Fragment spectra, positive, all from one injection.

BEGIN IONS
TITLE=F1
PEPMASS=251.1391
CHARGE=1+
59.0499 9 C3H7O+
91.0549 4 C7H7+
121.0648 5 C8H9O+
123.0449 5 C7H7O2+
135.0452 4 C8H7O2+
138.0556 5 C7H8NO2+
146.0603 9 C9H8NO+
163.0747 5
173.0591 4
177.0548 7 C10H9O3+ (loss of C3H10N2)
189.1026 4 C11H13N2O+ (loss of C2H6O2)
204.2441 3
205.0978 8 C11H13N2O2+ (loss of C2H6O)
207.1117 8
233.0920 16
233.1291 22 C13H17N2O2+ (loss of H2O)
251.1409 100 C13H19N2O3+ (precursor)
END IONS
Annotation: Tentative composition C13H19N2O3+. RT 1.1 min.
Structure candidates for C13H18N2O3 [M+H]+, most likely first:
- cladosin C, CC(C)=C1NC(=O)C(=C(N)C=CCC(C)O)C1=O, p=0.12
- Cladosin C (major tautomer), CC(C)=C1NC(=O)C(C(=N)C=CCC(C)O)=C1O, p=0.07
- CC1(CO)Cc2ccc(N3CCOCC3)nc2O1, p=0.04
- something else, p=0.77

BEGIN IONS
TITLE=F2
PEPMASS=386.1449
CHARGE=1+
57.0707 12 C4H9+
72.0064 5
72.0813 7
74.0970 100
86.0975 7
147.0802 6 C10H11O+
199.1091 7
215.0704 7
259.0969 10 C15H15O4+
304.1190 7 C16H18NO5+ (loss of CH6O4)
305.1018 7 C16H17O6+ (loss of CH7NO3)
351.1060 6
369.1148 5
END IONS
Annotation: Tentative composition C17H24NO9+. This ion alone may not settle the call. RT 2.2 min.

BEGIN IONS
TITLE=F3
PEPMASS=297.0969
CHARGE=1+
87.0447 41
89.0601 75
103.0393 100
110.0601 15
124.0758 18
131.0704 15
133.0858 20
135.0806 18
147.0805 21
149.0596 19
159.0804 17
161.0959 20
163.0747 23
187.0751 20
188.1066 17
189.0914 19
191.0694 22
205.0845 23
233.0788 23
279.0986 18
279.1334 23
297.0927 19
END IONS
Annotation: Ranked ion formulas (unconfirmed): C14H17O7+, score 0.83. The first would be C14H16O7 as [M+H]+. Assuming C14H17O7+: main product ions: 189.0914 C12H13O2+, 187.0751 C12H11O2+, 161.0959 C11H13O+, 159.0804 C11H11O+, 149.0596 C9H9O2+, 147.0805 C10H11O+, 135.0806 C9H11O+, 133.0858 C6H13O3+, 131.0704 C6H11O3+, 103.0393 C4H7O3+, 89.0601 C4H9O2+, 87.0447 C4H7O2+. RT 2.2 min.

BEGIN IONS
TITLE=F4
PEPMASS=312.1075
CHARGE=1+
60.0562 15
74.0970 100 C4H12N+
119.0857 14 C9H11+
124.0765 16 C7H10NO+
176.1066 14 C11H14NO+
178.0861 13 C10H12NO2+
204.1022 16 C12H14NO2+
205.0857 15 C12H13O3+
206.0810 17 C11H12NO3+
220.0981 23 C12H14NO3+ (loss of C2H4O4)
248.0928 27 C13H14NO4+ (loss of CH2O2 + H2O)
250.1801 17
252.0883 14 C12H14NO5+ (loss of C2H4O2)
252.1210 15
266.1021 20 C13H16NO5+ (loss of CH2O2)
276.0889 19
276.1243 15
276.1593 17
294.0969 39
294.1340 16
294.1704 30
312.1098 20 C14H18NO7+ (precursor)
END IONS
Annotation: Tentative composition C14H18NO7+. RT 2.2 min.

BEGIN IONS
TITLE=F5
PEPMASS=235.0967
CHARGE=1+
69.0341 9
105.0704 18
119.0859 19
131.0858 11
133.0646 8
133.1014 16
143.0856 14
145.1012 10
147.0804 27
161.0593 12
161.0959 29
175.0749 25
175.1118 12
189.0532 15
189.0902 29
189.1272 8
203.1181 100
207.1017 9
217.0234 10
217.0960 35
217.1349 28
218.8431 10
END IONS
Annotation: The ion is C13H15O4+. RT 2.5 min.

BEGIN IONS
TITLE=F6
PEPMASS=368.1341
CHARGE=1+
74.0066 18
74.0970 100 C4H12N+
84.0450 11 C4H6NO+
110.0608 10 C6H8NO+
112.0399 12 C5H6NO2+
122.0091 31 C2H4NO5+
138.0554 10 C7H8NO2+
144.0655 22 C6H10NO3+
152.0710 9 C8H10NO2+
191.0486 18
215.0691 10
217.0860 9 C13H13O3+
232.0964 11
260.1314 8
304.0825 10 C15H14NO6+ (loss of C2H8O2)
304.1176 14
322.0904 10
322.1302 16 C16H20NO6+ (loss of CH2O2)
332.0755 12
350.0836 12
350.1267 33
368.1305 11
END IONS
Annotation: Tentative composition C17H22NO8+. RT 2.0 min.

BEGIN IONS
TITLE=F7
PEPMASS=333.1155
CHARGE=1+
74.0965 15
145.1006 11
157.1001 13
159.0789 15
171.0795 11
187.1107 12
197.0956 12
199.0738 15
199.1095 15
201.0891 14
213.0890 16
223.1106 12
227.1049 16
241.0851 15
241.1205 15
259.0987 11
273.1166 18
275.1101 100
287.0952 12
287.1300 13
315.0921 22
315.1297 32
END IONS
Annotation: By mass alone: 74.0965 C4H12N+. RT 2.4 min.

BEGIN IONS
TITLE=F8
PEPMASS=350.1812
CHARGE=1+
57.0344 2 C3H5O+
57.9000 1
58.0658 9 C3H8N+
60.0814 4 C3H10N+
74.0970 6 C4H12N+
87.0446 18 C4H7O2+
100.1123 12 C6H14N+
115.0390 14 C5H7O3+
144.1015 7 C7H14NO2+
189.0764 2 C8H13O5+
215.7784 2
221.1346 3
221.1552 2 C14H21O2+
236.1496 6 C10H22NO5+
287.1001 2
332.1703 3
340.4024 1
350.1823 100 C15H28NO8+ (precursor)
END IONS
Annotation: Tentative composition C15H28NO8+. RT 1.0 min.

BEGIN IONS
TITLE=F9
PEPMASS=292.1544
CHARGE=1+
50.0420 2
84.0815 2 C5H10N+
96.0819 2 C6H10N+
103.1427 2
136.0759 2 C8H10NO+
141.0701 2 C11H9+
151.0870 2
165.1151 4 C10H15NO+•
174.0925 3 C11H12NO+
202.0888 2
204.1028 2 C12H14NO2+ (loss of C4H8O2)
214.1230 2 C14H16NO+ (loss of C2H6O3)
228.1022 2 C14H14NO2+ (loss of C2H8O2)
229.8987 2
246.0816 3
246.1139 3 C14H16NO3+ (loss of C2H6O)
246.1497 3 C15H20NO2+ (loss of CH2O2)
264.1241 2 C14H18NO4+ (loss of C2H4)
274.1104 5
274.1450 5 C16H20NO3+ (loss of H2O)
275.1402 2
292.1554 100 C16H22NO4+ (precursor)
END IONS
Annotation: The ion is C16H22NO4+. RT 1.6 min.

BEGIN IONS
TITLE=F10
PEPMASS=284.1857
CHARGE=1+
69.0276 5
74.0971 9 C4H12N+
89.9886 6
152.0708 6 C8H10NO2+
157.1887 5
161.0607 6
173.7989 6
219.2581 17
220.0970 7
226.1439 72 C12H20NO3+ (loss of C3H6O)
256.7500 6
266.1742 13
269.9774 25
284.1853 100 C15H26NO4+ (precursor)
END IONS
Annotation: Tentative composition C15H26NO4+. This ion alone may not settle the call. RT 1.1 min.

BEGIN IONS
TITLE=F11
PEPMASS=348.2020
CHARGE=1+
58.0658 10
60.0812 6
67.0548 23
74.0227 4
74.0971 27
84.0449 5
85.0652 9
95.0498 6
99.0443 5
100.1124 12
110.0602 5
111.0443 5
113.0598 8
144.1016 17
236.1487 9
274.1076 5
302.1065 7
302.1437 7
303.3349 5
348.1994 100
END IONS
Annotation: By mass alone: 113.0598 C6H9O2+, 111.0443 C6H7O2+, 110.0602 C6H8NO+, 100.1124 C6H14N+, 99.0443 C5H7O2+, 95.0498 C6H7O+, 85.0652 C5H9O+, 84.0449 C4H6NO+, 67.0548 C5H7+, 60.0812 C3H10N+. Possible markers: 84.0449 (glutamate or glutamine fragment). RT 1.5 min.

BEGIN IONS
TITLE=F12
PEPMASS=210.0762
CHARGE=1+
59.0497 6 C3H7O+
69.0344 6 C4H5O+
84.0811 14
122.0601 10 C7H8NO+ (loss of C3H4O3)
124.0761 7 C7H10NO+ (loss of C3H2O3)
132.0440 7 C8H6NO+ (loss of C2H6O3)
136.0756 13 C8H10NO+ (loss of C2H2O3)
150.0548 42 C8H8NO2+ (loss of C2H4O2)
150.0910 16
151.0392 7 C8H7O3+ (loss of C2H5NO)
164.0707 17 C9H10NO2+ (loss of CH2O2)
164.1073 16
168.0647 7
168.1011 10
178.0859 9
182.0811 13 C9H12NO3+ (loss of CO)
192.0301 9
192.0648 41
192.1018 30
192.1385 8
192.1744 6
210.0767 100 C10H12NO4+ (precursor)
END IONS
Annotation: Likely formula C10H11NO4 ([M+H]+, ion C10H12NO4+). RT 2.0 min.

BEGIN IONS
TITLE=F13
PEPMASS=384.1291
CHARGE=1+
57.0706 8 C4H9+
70.0657 8 C4H8N+
74.0970 100 C4H12N+
99.0443 8 C5H7O2+
104.1072 5 C5H14NO+
111.0441 5 C6H7O2+
136.0747 6
177.0913 5 C11H13O2+
216.1035 6 C13H14NO2+
220.0851 10
230.1197 5
232.0973 6 C13H14NO3+
260.0911 6
274.1096 7
288.0872 5 C15H14NO5+ (loss of C2H8O4)
292.1177 7
302.1046 7
304.1207 5
306.0989 6 C15H16NO6+ (loss of C2H6O3)
320.1149 12
348.1071 9
366.1172 14
END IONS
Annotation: Tentative composition C17H22NO9+. RT 2.4 min.

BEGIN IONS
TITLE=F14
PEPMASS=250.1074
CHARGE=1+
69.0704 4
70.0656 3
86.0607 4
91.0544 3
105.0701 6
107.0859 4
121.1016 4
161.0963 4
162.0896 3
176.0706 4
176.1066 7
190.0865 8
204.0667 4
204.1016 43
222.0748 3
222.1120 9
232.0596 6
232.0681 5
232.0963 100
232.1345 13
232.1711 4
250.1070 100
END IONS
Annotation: The ion is C13H16NO4+. RT 2.2 min.

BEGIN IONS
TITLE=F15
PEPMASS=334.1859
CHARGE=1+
58.0658 10 C3H8N+
60.0816 5 C3H10N+
71.0496 20 C4H7O+
74.0968 18 C4H12N+
99.0443 24 C5H7O2+
100.1125 16 C6H14N+
144.1021 10 C7H14NO2+
160.0966 12 C7H14NO3+
235.1461 5
279.0746 5
316.1570 8
334.1886 100 C15H28NO7+ (precursor)
END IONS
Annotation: Tentative composition C15H28NO7+. This ion alone may not settle the call. RT 1.0 min.

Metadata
Source given for the study: environmental samples
Instrument: Q Exactive HF
Preparation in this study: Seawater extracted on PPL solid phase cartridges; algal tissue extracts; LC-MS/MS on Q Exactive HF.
Setting: kelp forest site 2
Extract: PPL solid phase extraction
Water position: Mid_water
Material: seawater dissolved organic matter
Title: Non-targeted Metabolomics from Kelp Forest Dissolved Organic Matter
